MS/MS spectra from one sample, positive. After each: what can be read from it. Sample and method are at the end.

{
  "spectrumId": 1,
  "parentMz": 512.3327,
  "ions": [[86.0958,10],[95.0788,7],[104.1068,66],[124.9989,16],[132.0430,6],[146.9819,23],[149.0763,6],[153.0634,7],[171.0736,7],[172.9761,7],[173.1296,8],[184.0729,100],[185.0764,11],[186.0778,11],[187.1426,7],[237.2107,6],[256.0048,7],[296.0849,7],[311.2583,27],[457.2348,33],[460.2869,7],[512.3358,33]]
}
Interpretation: Ion C24H51NO8P+, likely [M+H]+ of C24H50NO8P; structure open. Likely class: Glycerophospholipids. (p = 0.78). Retention 188 s.
Peak assignments: m/z 512.3358 C24H51NO8P+ (precursor); m/z 311.2583 C19H35O3+; m/z 184.0729 C5H15NO4P+; m/z 124.9989 C2H6O4P+; m/z 104.1068 C5H14NO+; m/z 86.0958 C5H12N+

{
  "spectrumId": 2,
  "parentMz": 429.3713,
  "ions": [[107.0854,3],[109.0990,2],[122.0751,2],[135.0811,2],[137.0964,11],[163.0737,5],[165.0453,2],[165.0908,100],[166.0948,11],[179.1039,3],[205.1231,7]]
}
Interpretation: Ion formula C29H49O2+; adduct and structure open. This scan alone may not settle the call. (p = 0.97). Retention 190 s.
Peak assignments: m/z 205.1231 C13H17O2+; m/z 165.0908 C10H13O2+; m/z 137.0964 C9H13O+

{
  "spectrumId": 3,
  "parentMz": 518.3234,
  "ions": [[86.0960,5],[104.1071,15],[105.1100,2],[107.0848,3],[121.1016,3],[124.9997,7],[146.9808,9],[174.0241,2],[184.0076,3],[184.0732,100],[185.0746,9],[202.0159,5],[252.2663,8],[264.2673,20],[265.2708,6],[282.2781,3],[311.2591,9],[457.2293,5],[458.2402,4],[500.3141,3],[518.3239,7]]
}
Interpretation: A weak lead: LPC 18:3, C26H48NO7P, [M+H]+. (p = 0.69). Retention 188 s.
Peak assignments: m/z 518.3239 C26H49NO7P+ (precursor); m/z 311.2591 C19H35O3+; m/z 264.2673 C18H34N+; m/z 184.0732 C5H15NO4P+; m/z 124.9997 C2H6O4P+; m/z 104.1071 C5H14NO+; m/z 86.0960 C5H12N+

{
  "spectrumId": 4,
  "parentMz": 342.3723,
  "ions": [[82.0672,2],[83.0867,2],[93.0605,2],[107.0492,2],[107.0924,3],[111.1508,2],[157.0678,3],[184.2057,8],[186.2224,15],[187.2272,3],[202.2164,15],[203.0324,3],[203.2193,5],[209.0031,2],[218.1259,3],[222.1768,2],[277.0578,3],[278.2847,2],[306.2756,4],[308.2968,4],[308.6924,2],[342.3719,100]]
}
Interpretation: Ion formula probably C22H48NO+. Retention 200 s.

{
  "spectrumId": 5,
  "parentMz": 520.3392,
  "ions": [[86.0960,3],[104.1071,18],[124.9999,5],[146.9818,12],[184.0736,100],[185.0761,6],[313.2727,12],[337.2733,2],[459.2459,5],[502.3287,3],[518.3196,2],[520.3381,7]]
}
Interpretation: A weak lead: LPC 18:2, C26H50NO7P, [M+H]+. (p = 0.54). Retention 207 s.
Peak assignments: m/z 520.3381 C26H51NO7P+ (precursor); m/z 313.2727 C19H37O3+; m/z 184.0736 C5H15NO4P+; m/z 124.9999 C2H6O4P+; m/z 104.1071 C5H14NO+

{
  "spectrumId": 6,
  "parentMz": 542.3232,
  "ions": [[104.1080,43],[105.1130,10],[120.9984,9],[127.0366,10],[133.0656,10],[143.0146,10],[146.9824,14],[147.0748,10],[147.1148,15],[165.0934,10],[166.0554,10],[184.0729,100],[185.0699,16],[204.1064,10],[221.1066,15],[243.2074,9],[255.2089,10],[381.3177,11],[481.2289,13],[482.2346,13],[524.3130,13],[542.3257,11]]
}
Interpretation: A weak lead: LPC 20:5, C28H48NO7P, [M+H]+. Retention 190 s.

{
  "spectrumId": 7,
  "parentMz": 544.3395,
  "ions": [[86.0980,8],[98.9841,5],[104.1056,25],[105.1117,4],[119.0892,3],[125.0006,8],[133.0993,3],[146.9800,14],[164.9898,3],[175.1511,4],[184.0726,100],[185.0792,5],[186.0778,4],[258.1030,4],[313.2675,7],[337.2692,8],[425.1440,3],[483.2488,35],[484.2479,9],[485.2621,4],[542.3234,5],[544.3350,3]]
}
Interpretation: Ion C28H51NO7P+, likely [M+H]+ of C28H50NO7P; structure open. This scan alone may not settle the call. (p = 0.77). Retention 201 s.
Peak assignments: m/z 544.3350 C28H51NO7P+ (precursor); m/z 184.0726 C5H15NO4P+; m/z 125.0006 C2H6O4P+; m/z 98.9841 H4O4P+

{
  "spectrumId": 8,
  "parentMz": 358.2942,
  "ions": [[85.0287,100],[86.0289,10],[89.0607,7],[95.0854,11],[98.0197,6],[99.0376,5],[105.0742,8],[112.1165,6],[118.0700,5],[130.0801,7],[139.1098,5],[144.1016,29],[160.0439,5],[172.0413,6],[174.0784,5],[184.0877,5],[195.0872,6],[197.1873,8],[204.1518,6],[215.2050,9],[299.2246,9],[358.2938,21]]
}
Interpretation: Ion formula probably C20H40NO4+. Likely class: Fatty Acyls. (p = 0.86). Retention 200 s.
Peak assignments: m/z 358.2938 C20H40NO4+ (precursor); m/z 144.1016 C7H14NO2+; m/z 95.0854 C7H11+; m/z 85.0287 C4H5O2+

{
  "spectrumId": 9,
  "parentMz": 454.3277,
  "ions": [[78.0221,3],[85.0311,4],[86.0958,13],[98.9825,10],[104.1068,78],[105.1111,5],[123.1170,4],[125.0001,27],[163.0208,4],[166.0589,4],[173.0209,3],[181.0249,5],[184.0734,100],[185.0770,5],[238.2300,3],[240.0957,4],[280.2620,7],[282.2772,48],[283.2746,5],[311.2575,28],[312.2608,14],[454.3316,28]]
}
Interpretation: Likely the lipid LPC O-14:0 (C22H48NO6P, [M+H]+). (p = 0.75). Retention 189 s.
Peak assignments: m/z 454.3316 C22H49NO6P+ (precursor); m/z 311.2575 C19H35O3+; m/z 184.0734 C5H15NO4P+; m/z 181.0249 C5H10O5P+; m/z 125.0001 C2H6O4P+; m/z 123.1170 C9H15+; m/z 104.1068 C5H14NO+; m/z 86.0958 C5H12N+

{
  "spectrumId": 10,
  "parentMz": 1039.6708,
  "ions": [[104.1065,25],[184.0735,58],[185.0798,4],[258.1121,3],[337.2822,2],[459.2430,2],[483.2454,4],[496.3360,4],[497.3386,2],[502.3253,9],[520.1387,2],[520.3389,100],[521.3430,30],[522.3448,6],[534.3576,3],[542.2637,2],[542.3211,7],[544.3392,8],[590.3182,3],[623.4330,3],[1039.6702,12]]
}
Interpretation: Ion formula probably C52H101N2O14P2+. Much of the strong signal is not assigned to this ion. Retention 204 s.

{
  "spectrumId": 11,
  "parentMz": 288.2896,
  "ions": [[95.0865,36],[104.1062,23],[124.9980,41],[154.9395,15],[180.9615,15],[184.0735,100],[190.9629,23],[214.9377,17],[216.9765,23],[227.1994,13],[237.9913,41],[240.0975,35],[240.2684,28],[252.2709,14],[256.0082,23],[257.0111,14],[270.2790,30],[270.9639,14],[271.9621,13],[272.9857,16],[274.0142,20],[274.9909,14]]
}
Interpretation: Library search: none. Formula: undetermined. Precursor loses H2O to 270.2790. Fragments with one fitting formula: 104.1062 C5H14NO+. Commonly read as 104.1062 (choline), though other structures fit. Retention 202 s.

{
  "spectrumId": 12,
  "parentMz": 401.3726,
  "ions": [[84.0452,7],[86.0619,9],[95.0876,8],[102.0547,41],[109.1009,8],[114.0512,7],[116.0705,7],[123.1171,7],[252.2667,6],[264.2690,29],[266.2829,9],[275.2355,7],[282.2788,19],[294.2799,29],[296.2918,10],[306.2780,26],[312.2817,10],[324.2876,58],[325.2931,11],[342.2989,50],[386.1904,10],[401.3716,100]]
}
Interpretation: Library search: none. Formula candidates: C23H49N2O3+ 0.39. Precursor loses C3H9N to 342.2989. Fragments with one fitting formula: 123.1171 C9H15+, 116.0705 C5H10NO2+, 109.1009 C8H13+, 102.0547 C4H8NO2+. Retention 206 s.

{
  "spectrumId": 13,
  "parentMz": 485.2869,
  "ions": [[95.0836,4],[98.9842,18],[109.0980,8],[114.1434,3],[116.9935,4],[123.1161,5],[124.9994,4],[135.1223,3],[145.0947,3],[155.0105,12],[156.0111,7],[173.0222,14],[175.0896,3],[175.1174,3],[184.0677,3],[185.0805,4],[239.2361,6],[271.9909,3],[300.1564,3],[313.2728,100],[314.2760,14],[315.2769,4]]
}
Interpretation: A weak lead: LPG 16:0, C22H45O9P, [M+H]+. This scan alone may not settle the call. (p = 0.69). Retention 212 s.
Peak assignments: m/z 313.2728 C19H37O3+; m/z 239.2361 C16H31O+; m/z 185.0805 C9H13O4+; m/z 155.0105 C3H8O5P+; m/z 124.9994 C2H6O4P+; m/z 123.1161 C9H15+; m/z 98.9842 H4O4P+

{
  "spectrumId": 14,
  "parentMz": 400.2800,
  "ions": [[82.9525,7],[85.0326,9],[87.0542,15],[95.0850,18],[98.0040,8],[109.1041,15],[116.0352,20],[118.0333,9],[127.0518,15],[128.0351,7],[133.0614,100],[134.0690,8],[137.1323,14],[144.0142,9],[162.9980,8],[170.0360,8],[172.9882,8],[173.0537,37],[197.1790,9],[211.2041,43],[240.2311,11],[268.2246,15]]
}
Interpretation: Ion C20H38N3O5+, likely [M+H]+ of C20H37N3O5; structure open. Likely class: Carboxylic acids and derivatives. (p = 0.72). Retention 194 s.
Peak assignments: m/z 240.2311 C15H30NO+; m/z 137.1323 C10H17+; m/z 133.0614 C4H9N2O3+; m/z 95.0850 C7H11+
Ranked candidates for C20H37N3O5 [M+H]+: 40% CCCCCCCCCCCCCC(=O)NCC(=O)NC(CC(N)=O)C(=O)O; 5% CCCCCCCCCCCCCC(=O)NCC(=O)NCC(=O)NCC(=O)O; 4% CC(C)CCCCCCCC(=O)NC(C(=O)NC(CC(N)=O)C(=O)O)C(C)C (in silico); 51% something else

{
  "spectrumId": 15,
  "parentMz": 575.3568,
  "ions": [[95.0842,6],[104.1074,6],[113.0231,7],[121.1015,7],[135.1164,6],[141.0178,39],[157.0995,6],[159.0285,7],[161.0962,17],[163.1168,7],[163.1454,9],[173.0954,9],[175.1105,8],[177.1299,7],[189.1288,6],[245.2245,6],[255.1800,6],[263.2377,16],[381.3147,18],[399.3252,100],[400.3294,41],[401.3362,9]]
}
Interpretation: Ion formula probably C33H51O8+. This scan alone may not settle the call. (p = 0.81). Retention 212 s.
Peak assignments: m/z 399.3252 C27H43O2+; m/z 381.3147 C27H41O+; m/z 263.2377 C18H31O+; m/z 173.0954 C12H13O+; m/z 161.0962 C11H13O+; m/z 159.0285 C6H7O5+; m/z 141.0178 C6H5O4+; m/z 135.1164 C10H15+; m/z 121.1015 C9H13+; m/z 113.0231 C5H5O3+

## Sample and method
Organism or sample type: Mus musculus
Acquired on: impact
Genotype: ApoE knockout
Material: feces
Title: ApoE-Knockout Mice Hypoxia Antibiotics
